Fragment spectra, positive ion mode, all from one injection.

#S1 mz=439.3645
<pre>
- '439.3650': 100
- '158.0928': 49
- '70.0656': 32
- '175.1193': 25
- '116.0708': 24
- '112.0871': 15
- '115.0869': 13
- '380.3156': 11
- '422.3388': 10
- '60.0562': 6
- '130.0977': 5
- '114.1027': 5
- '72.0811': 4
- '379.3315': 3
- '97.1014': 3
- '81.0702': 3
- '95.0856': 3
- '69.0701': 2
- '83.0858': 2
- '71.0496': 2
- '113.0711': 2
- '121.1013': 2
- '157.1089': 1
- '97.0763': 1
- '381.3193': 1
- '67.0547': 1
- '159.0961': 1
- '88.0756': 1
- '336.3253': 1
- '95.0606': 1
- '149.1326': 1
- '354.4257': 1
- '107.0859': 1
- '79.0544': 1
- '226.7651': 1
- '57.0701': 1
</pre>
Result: A weak lead: FA 18:1 amide of arginine, C24H46N4O3, [M+H]+. Observed at 6.1 min.
Fragment ions: 439.3650 C24H47N4O3+ (precursor); 422.3388 C24H44N3O3+ (NH3 lost); 380.3156 C23H42NO3+ (CH5N3 lost); 379.3315 C23H43N2O2+ (CH4N2O lost); 175.1193 C6H15N4O2+; 158.0928 C6H12N3O2+; 130.0977 C5H12N3O+; 116.0708 C5H10NO2+; 115.0869 C5H11N2O+; 114.1027 C5H12N3+; 112.0871 C5H10N3+; 97.1014 C7H13+; 95.0856 C7H11+; 81.0702 C6H9+; 72.0811 C4H10N+; 70.0656 C4H8N+

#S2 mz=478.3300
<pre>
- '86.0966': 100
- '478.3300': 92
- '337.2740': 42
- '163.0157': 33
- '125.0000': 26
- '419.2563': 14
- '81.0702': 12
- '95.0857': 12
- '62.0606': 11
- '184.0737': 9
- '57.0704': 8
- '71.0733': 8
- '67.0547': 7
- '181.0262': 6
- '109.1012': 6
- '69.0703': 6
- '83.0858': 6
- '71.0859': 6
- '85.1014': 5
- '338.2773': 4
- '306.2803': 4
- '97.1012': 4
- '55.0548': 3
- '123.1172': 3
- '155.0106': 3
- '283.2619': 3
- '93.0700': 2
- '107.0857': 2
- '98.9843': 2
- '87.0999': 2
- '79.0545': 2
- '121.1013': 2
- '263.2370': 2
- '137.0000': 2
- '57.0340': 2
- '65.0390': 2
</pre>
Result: Probably LPC 16:0, C24H50NO7P, as [M+H-H2O]+. Observed at 6.1 min.
Fragment ions: 478.3300 C24H49NO6P+ (precursor); 419.2563 C21H40O6P+ (C3H9N lost); 337.2740 C21H37O3+; 184.0737 C5H15NO4P+; 181.0262 C5H10O5P+; 163.0157 C5H8O4P+; 125.0000 C2H6O4P+; 109.1012 C8H13+; 95.0857 C7H11+; 86.0966 C5H12N+; 85.1014 C6H13+; 83.0858 C6H11+; 81.0702 C6H9+; 71.0859 C5H11+; 69.0703 C5H9+; 67.0547 C5H7+; 62.0606 C2H8NO+; 57.0704 C4H9+

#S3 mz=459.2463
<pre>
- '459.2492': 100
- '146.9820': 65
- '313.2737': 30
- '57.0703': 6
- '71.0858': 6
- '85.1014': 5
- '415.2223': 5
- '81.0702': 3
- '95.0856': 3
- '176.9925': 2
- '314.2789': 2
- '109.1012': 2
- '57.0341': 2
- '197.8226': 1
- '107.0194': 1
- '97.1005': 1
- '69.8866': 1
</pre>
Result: Ion formula probably C21H41NaO7P+. Observed at 6.1 min.
Fragment ions: 459.2492 C21H41NaO7P+ (precursor); 415.2223 C19H37NaO6P+ (C2H4O lost); 313.2737 C19H37O3+; 146.9820 C2H5NaO4P+; 85.1014 C6H13+; 81.0702 C6H9+; 71.0858 C5H11+; 57.0703 C4H9+
Ranked candidates for C21H41O7P [M+Na]+: 12% CCCCCCCCCCCCCCCC(=O)OCC(O)COP1(=O)OCCO1 (in silico); 88% not listed

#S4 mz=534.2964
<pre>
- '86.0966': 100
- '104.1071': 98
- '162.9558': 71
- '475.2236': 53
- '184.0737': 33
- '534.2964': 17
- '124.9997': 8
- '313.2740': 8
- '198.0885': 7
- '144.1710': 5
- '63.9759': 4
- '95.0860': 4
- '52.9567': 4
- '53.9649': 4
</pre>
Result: Probably LPC 16:0 or its isomer PC O-16:0, C24H50NO7P, as [M+K]+. Observed at 6.0 min.
Fragment ions: 534.2964 C24H50KNO7P+ (precursor); 475.2236 C21H41KO7P+ (C3H9N lost); 313.2740 C19H37O3+; 162.9558 C2H5KO4P+; 104.1071 C5H14NO+; 95.0860 C7H11+; 86.0966 C5H12N+

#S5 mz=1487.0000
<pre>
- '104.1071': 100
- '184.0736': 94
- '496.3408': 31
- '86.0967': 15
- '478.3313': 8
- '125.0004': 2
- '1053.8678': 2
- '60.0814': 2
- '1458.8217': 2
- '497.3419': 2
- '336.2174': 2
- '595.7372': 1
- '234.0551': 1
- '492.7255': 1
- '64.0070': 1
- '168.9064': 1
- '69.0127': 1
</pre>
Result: Fragments with one fitting formula: 104.1071 C5H14NO+, 86.0967 C5H12N+. Observed at 6.1 min.

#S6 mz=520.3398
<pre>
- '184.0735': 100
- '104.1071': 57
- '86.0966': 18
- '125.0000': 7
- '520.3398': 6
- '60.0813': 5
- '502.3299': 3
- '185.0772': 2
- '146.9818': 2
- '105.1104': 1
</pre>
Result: Likely formula C26H50NO7P ([M+H]+, ion C26H51NO7P+). Class: Glycerophospholipids. Observed at 6.0 min.
Fragment ions: 520.3398 C26H51NO7P+ (precursor); 184.0735 C5H15NO4P+; 125.0000 C2H6O4P+; 104.1071 C5H14NO+; 86.0966 C5H12N+; 60.0813 C3H10N+

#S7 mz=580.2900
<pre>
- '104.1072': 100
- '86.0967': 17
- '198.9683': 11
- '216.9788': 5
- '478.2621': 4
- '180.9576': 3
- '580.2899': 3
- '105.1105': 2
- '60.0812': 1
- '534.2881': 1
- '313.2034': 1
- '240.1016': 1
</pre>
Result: Fragments with one fitting formula: 104.1072 C5H14NO+, 86.0967 C5H12N+. Observed at 6.1 min.

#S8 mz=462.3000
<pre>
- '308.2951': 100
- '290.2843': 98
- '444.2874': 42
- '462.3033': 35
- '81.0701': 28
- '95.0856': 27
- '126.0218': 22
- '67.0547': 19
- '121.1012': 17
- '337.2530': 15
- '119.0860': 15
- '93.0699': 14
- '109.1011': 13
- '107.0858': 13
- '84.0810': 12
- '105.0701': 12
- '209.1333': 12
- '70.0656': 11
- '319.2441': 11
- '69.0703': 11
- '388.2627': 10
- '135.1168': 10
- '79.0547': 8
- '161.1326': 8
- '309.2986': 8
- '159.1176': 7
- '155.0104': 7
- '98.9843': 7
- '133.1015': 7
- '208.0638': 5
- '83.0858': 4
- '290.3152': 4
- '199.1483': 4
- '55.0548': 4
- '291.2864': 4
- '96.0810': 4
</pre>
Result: Probably LPE O-18:3, C23H44NO6P, as [M+H]+. Observed at 6.0 min.
Fragment ions: 462.3033 C23H45NO6P+ (precursor); 444.2874 C23H43NO5P+ (H2O lost); 388.2627 C20H39NO4P+ (C3H6O2 lost); 308.2951 C20H38NO+; 290.2843 C20H36N+; 209.1333 C16H17+; 161.1326 C12H17+; 159.1176 C12H15+; 155.0104 C3H8O5P+; 135.1168 C10H15+; 133.1015 C10H13+; 121.1012 C9H13+; 119.0860 C9H11+; 109.1011 C8H13+; 107.0858 C8H11+; 105.0701 C8H9+; 98.9843 H4O4P+; 95.0856 C7H11+; 93.0699 C7H9+; 84.0810 C5H10N+; 83.0858 C6H11+; 81.0701 C6H9+; 79.0547 C6H7+; 70.0656 C4H8N+; 69.0703 C5H9+; 67.0547 C5H7+

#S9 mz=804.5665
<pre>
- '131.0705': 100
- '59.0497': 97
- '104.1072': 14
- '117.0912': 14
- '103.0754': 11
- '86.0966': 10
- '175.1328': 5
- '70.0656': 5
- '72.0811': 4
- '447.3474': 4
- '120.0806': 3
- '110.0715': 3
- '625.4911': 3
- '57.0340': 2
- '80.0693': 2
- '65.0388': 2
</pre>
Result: Ion formula probably C39H82NO15+. Observed at 6.0 min.
Fragment ions: 175.1328 C9H19O3+; 131.0705 C6H11O3+; 117.0912 C6H13O2+; 103.0754 C5H11O2+; 59.0497 C3H7O+
Ranked candidates for C39H78O15 [M+NH4]+: 11% CC(O)COC(C)COC(C)COC(C)COC(C)COC(C)COC(C)COC(C)COC(C)COC(C)COC(C)COC(C)COC(C)C(=O)O (in silico); 6% CC(O)COC(C)COC(C)COC(C)COC(C)COC(C)COC(C)COC(C)COC(C)COC(C)COC(C)COC(C)COCCC(=O)O; 83% not listed

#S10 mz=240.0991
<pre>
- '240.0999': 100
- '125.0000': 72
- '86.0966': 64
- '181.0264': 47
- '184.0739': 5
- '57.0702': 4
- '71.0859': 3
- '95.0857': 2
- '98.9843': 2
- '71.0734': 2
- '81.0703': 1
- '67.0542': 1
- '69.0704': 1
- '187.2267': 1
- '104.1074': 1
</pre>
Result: Tentatively C[N+](C)(C)CCOP(=O)(O)OCCC=O or a related isomer (C8H19NO5P, [M]+). Observed at 6.0 min.
Fragment ions: 240.0999 C8H19NO5P+ (precursor); 184.0739 C5H15NO4P+ (C3H4O lost); 181.0264 C5H10O5P+ (C3H9N lost); 125.0000 C2H6O4P+; 86.0966 C5H12N+; 71.0859 C5H11+; 57.0702 C4H9+
Ranked candidates: 30% Glycero-3-phosphocholine, C[N+](C)(C)CCOP(=O)([O-])OCC(O)CO as [M+H-H2O]+; 21% C[N+](C)(C)CCOP(=O)(O)OCCC=O as [M]+; 6% C[N+](C)(C)CCOP(=O)([O-])OCC1CO1 as [M+H]+; 6% 2-oxopropyl 2-(trimethylazaniumyl)ethyl phosphate, CC(=O)COP(=O)([O-])OCC[N+](C)(C)C as [M]+; 37% not listed

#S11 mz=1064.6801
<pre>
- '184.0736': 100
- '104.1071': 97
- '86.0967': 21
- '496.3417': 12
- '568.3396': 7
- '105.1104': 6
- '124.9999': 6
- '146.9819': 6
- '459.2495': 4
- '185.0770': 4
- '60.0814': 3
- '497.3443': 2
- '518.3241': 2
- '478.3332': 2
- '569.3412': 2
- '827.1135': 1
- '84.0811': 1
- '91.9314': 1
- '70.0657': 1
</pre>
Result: Fragments with one fitting formula: 104.1071 C5H14NO+, 86.0967 C5H12N+. Observed at 6.1 min.

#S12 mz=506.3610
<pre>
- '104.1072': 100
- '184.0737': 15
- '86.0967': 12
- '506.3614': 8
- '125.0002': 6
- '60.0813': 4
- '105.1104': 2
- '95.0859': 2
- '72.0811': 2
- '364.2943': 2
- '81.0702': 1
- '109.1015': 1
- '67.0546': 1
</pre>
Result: Probably LPC O-18:2, C26H52NO6P, as [M+H]+. Observed at 6.1 min.
Fragment ions: 506.3614 C26H53NO6P+ (precursor); 184.0737 C5H15NO4P+; 125.0002 C2H6O4P+; 104.1072 C5H14NO+; 86.0967 C5H12N+; 60.0813 C3H10N+

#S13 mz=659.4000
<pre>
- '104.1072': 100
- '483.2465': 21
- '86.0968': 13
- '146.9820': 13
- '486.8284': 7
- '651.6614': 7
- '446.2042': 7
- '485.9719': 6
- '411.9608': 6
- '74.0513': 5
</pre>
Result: Fragments with one fitting formula: 104.1072 C5H14NO+, 86.0968 C5H12N+. Observed at 6.0 min.

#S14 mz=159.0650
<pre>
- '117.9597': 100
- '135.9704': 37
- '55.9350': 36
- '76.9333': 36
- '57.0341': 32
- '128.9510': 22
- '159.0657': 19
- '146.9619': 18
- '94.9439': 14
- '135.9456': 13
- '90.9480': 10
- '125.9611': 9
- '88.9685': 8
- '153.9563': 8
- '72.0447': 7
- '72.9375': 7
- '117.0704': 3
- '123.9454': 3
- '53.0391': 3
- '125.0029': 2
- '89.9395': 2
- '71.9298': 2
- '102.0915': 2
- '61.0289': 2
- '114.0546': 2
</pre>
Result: Likely formula C7H10O4 ([M+H]+, ion C7H11O4+). Some main peaks are unassigned, so the spectrum may be mixed. Observed at 6.1 min.

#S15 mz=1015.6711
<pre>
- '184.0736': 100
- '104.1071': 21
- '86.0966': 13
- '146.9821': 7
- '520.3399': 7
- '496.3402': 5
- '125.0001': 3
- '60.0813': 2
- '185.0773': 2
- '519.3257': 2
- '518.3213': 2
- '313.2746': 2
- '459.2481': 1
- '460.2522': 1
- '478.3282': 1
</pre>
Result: A weak lead: LPC 17:1 or its isomer PC O-17:1, C25H50NO7P, [2M+H]+. Another ion of the same compound would help confirm this. Observed at 6.0 min.
Fragment ions: 496.3402 C24H51NO7P+; 184.0736 C5H15NO4P+; 104.1071 C5H14NO+; 86.0966 C5H12N+

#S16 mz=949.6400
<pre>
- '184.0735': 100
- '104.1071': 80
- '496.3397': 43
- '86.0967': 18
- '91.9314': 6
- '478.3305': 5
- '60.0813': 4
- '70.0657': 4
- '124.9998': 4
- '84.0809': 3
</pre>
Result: Fragments with one fitting formula: 104.1071 C5H14NO+, 86.0967 C5H12N+. Observed at 6.1 min.

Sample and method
Organism: Mus musculus
Mass spectrometer: Q Exactive
Preparation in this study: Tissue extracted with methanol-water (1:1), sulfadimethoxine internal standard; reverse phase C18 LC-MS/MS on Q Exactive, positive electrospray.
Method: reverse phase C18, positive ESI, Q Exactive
Material: jejunum
Extract: methanol-water (1:1)
Study: ABX 3D Mouse Plates 1-16
Accession: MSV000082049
